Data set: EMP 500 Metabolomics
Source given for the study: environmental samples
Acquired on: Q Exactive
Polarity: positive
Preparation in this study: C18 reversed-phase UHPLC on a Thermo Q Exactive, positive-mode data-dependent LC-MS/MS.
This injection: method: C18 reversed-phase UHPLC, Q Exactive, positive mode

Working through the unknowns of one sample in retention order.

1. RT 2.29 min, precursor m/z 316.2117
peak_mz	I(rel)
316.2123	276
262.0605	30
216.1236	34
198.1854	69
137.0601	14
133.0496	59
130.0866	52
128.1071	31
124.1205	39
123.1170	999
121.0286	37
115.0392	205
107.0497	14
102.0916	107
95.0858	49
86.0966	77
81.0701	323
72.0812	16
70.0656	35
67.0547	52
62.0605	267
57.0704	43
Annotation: Ion C16H30NO5+, likely [M+H]+ of C16H29NO5; structure open. Estimated probability 0.88.
Ranked candidates for C16H29NO5 [M+H]+: COC(=O)CCC(=O)OC1CC(C)(C)N(CCO)C(C)(C)C1 (in silico) 16%; COC(=O)CCC(=O)OCCN1C(C)(C)CC(O)CC1(C)C 6%; none of these 78%
Fragment ions: 57.0704: C4H9+; 62.0605: C2H8NO+; 67.0547: C5H7+; 81.0701: C6H9+; 86.0966: C5H12N+; 95.0858: C7H11+; 102.0916: C5H12NO+; 115.0392: C5H7O3+; 123.1170: C9H15+; 130.0866: C6H12NO2+; 133.0496: C5H9O4+; 198.1854: C12H24NO+; 316.2123: C16H30NO5+ (precursor)

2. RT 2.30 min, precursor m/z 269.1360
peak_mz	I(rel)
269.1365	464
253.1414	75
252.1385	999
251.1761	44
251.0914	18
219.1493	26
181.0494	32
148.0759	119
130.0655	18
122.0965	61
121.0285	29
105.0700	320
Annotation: Best ion formula, uncertain: C12H22NaO5+. Another ion of the same compound would help confirm this. Some main peaks are unassigned, so the spectrum may be mixed.

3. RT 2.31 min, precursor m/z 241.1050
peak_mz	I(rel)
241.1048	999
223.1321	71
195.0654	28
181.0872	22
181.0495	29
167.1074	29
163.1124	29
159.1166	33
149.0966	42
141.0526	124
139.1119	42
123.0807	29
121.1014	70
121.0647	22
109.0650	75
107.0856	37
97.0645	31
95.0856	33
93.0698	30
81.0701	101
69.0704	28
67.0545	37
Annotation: By mass alone: 95.0856 C7H11+, 93.0698 C7H9+, 81.0701 C6H9+, 69.0704 C5H9+, 67.0545 C5H7+.

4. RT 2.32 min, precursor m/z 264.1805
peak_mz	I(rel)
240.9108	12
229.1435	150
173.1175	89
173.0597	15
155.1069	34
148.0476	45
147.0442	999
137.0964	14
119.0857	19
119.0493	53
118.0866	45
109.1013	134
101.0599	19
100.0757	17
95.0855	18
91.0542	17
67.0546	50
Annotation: Ion formula C12H26NO5+; adduct and structure open. This scan alone may not settle the call. Some main peaks are unassigned, so the spectrum may be mixed.

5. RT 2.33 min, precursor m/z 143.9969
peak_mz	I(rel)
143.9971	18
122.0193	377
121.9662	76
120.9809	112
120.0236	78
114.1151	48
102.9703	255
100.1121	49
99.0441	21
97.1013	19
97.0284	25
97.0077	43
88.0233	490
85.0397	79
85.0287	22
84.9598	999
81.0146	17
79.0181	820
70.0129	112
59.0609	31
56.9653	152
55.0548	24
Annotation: By mass alone: 79.0181 C5H3O+.

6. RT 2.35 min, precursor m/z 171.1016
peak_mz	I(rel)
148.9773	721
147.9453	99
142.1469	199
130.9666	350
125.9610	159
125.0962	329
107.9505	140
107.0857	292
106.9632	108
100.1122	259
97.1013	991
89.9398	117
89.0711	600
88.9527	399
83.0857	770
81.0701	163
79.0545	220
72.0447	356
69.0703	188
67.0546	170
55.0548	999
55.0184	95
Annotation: Ion formula C9H15O3+; adduct and structure open. This scan alone may not settle the call. Estimated probability 0.97.
Fragment ions: 55.0184: C3H3O+; 55.0548: C4H7+; 67.0546: C5H7+; 69.0703: C5H9+; 79.0545: C6H7+ loss of C3H8O3; 81.0701: C6H9+ loss of C3H6O3; 83.0857: C6H11+ loss of C3H4O3; 97.1013: C7H13+ loss of C2H2O3; 107.0857: C8H11+ loss of CH2O2 + H2O; 125.0962: C8H13O+ loss of CH2O2

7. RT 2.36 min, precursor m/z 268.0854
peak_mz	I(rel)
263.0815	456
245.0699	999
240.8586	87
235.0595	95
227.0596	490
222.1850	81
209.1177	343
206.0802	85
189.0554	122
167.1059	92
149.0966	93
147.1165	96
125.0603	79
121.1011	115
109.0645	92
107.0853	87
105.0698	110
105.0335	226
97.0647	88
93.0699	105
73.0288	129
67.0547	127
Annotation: By mass alone: 149.0966 C10H13O+, 125.0603 C7H9O2+, 121.1011 C9H13+, 107.0853 C8H11+, 105.0698 C8H9+, 93.0699 C7H9+, 73.0288 C3H5O2+, 67.0547 C5H7+.

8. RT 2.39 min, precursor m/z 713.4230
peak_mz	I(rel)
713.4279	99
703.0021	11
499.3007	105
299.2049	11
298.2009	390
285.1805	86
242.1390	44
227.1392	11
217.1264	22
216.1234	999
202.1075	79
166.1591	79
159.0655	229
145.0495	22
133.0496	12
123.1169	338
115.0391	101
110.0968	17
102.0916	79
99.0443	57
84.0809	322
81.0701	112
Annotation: Best ion formula, uncertain: C36H61N2O12+. Estimated probability 0.67.
Fragment ions: 81.0701: C6H9+; 84.0809: C5H10N+; 99.0443: C5H7O2+; 102.0916: C5H12NO+; 115.0391: C5H7O3+; 123.1169: C9H15+; 159.0655: C7H11O4+; 166.1591: C11H20N+; 202.1075: C9H16NO4+; 216.1234: C10H18NO4+; 242.1390: C12H20NO4+; 285.1805: C14H25N2O4+; 298.2009: C16H28NO4+; 499.3007: C25H43N2O8+; 713.4279: C36H61N2O12+ (precursor)

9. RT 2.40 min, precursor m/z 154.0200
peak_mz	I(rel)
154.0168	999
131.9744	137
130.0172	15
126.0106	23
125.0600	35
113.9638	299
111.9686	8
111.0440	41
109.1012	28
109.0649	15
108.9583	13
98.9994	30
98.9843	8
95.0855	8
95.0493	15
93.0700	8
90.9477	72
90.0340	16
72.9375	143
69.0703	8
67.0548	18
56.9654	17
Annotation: Reads as inorganic or metal-containing ion. Estimated probability 0.80.

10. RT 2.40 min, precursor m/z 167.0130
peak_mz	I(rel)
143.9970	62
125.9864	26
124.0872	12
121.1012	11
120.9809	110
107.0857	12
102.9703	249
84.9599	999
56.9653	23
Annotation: Reads as inorganic or metal-containing ion. Estimated probability 0.80.

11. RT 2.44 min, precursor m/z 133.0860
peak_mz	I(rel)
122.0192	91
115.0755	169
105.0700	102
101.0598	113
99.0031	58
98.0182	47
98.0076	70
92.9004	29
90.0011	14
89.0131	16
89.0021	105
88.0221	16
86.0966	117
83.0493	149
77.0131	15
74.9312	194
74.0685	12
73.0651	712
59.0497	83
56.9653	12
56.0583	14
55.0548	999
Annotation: Losses from the precursor: H2O to 115.0755, CH4O to 101.0598, C2H4O2 to 73.0651. By mass alone: 73.0651 C4H9O+, 59.0497 C3H7O+, 55.0548 C4H7+.

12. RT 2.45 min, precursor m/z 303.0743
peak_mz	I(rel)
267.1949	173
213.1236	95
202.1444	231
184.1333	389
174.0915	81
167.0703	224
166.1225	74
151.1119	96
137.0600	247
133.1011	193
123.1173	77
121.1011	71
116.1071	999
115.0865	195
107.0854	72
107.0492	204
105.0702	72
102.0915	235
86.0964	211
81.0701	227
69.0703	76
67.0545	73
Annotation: By mass alone: 123.1173 C9H15+, 121.1011 C9H13+, 115.0865 C5H11N2O+, 107.0854 C8H11+, 105.0702 C8H9+, 86.0964 C5H12N+, 81.0701 C6H9+, 69.0703 C5H9+, 67.0545 C5H7+.

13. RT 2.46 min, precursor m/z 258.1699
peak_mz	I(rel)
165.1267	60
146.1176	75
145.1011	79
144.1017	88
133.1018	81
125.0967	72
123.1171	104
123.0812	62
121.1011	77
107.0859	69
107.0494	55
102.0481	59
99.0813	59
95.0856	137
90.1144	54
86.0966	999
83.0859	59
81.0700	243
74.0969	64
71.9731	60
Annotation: Ion C13H24NO4+, likely [M+H]+ of C13H23NO4; structure open. Class: Carboxylic acids and derivatives. Estimated probability 0.85.
Fragment ions: 74.0969: C4H12N+; 81.0700: C6H9+; 83.0859: C6H11+; 86.0966: C5H12N+; 95.0856: C7H11+; 99.0813: C6H11O+; 107.0494: C7H7O+; 107.0859: C8H11+; 121.1011: C9H13+; 123.0812: C8H11O+; 123.1171: C9H15+; 125.0967: C8H13O+; 133.1018: C10H13+; 144.1017: C7H14NO2+; 145.1011: C11H13+; 146.1176: C7H16NO2+; 165.1267: C11H17O+ loss of C2H7NO3

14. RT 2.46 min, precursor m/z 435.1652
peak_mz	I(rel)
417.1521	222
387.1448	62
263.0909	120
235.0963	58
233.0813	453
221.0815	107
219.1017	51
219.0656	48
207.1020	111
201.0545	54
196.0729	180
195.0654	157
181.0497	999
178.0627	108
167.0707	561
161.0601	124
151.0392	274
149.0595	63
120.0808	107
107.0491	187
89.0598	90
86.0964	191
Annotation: By mass alone: 120.0808 C8H10N+, 89.0598 C4H9O2+, 86.0964 C5H12N+. Ranked ion formulas (unconfirmed): C23H23N4O5+ 0.19.

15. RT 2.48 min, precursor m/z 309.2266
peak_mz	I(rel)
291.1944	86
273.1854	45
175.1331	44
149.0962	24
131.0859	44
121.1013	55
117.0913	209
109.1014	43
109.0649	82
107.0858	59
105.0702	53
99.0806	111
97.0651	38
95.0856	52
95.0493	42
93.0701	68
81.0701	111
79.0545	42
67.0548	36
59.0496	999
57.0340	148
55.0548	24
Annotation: Ion C15H33O6+, likely [M+H]+ of C15H32O6; structure open. Class: Organooxygen compounds. This scan alone may not settle the call. Estimated probability 0.84.
Ranked candidates for C15H32O6 [M+H]+: PPG (5), CC(O)COC(C)COC(C)COC(C)COC(C)CO 27%; CC(O)COCC(C)OC(C)COCC(C)OC(C)CO 4%; CC(O)COC(C)COCC(C)OCC(C)OCC(C)O 3%; none of these 66%
Fragment ions: 57.0340: C3H5O+; 59.0496: C3H7O+; 79.0545: C6H7+; 81.0701: C6H9+; 93.0701: C7H9+; 95.0493: C6H7O+; 95.0856: C7H11+; 99.0806: C6H11O+; 105.0702: C8H9+; 107.0858: C8H11+; 109.0649: C7H9O+; 109.1014: C8H13+; 117.0913: C6H13O2+; 121.1013: C9H13+; 131.0859: C10H11+; 175.1331: C9H19O3+
